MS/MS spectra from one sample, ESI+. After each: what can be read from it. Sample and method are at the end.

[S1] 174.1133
strong (>30%): 86.097 [C5H12N+ (loss of C3H4O3)]
medium (5-30%): 132.102 [C6H14NO2+ (loss of C2H2O)] 128.107 [C7H14NO+ (loss of CH2O2)]
weak (<5%): 146.061 132.082
Annotation?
[M+H]+ of C8H15NO3; a weak lead is N-acetyl-l-leucine, CC(=O)NC(CC(C)C)C(=O)O or something close to it. Class: Carboxylic acids and derivatives. RT = 311 s.
Structure candidates for C8H15NO3 [M+H]+, most likely first: N-acetyl-l-leucine, CC(=O)NC(CC(C)C)C(=O)O 0.63 | N-Acetyl-allo-isoleucine, CCC(C)C(NC(C)=O)C(=O)O 0.06 | N-acetyl-d-norleucine, CCCCC(NC(C)=O)C(=O)O 0.06 | other 0.25

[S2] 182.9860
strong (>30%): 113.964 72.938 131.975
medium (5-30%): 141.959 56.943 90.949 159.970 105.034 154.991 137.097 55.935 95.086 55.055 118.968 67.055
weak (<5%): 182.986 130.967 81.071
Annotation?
Likely inorganic or metal-containing ion. This scan alone may not settle the call. RT = 312 s

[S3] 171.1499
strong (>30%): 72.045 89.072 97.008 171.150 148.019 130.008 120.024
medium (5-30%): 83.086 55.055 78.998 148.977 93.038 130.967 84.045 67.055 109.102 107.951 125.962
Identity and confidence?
Ion C9H19N2O+, likely [M+H]+ of C9H18N2O; structure open. RT = 312 s

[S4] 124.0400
strong (>30%): 124.040 [precursor]
medium (5-30%): 112.040 96.045 [C5H6NO+ (loss of CO)]
weak (<5%): 89.110
What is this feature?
Tentative composition C6H6NO2+. RT = 313 s

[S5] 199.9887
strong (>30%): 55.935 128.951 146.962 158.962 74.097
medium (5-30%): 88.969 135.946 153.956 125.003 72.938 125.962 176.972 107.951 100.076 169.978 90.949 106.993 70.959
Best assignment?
Likely inorganic or metal-containing ion. RT = 313 s

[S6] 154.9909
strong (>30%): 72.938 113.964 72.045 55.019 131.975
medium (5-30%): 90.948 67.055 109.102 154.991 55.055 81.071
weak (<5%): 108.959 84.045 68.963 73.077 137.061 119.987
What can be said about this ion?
Likely inorganic or metal-containing ion. RT = 314 s

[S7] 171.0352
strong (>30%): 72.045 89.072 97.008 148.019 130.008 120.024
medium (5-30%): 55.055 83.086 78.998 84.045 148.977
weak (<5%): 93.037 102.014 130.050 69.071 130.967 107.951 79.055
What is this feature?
Low-mass fragments fit 84.045 C4H6NO+. Formula: undetermined. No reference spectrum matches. RT = 316 s

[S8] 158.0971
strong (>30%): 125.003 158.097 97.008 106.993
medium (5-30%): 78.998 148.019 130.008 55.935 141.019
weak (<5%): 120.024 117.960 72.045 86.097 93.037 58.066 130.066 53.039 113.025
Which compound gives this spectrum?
Tentative composition C11H12N+. May be an in-source fragment. Some main peaks are unassigned, so the spectrum may be mixed. RT = 316 s

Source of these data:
Species: Mus musculus domesticus
Mass spectrometer: Q Exactive
Study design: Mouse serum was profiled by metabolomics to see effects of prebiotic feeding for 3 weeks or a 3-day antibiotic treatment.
Material: serum
Title: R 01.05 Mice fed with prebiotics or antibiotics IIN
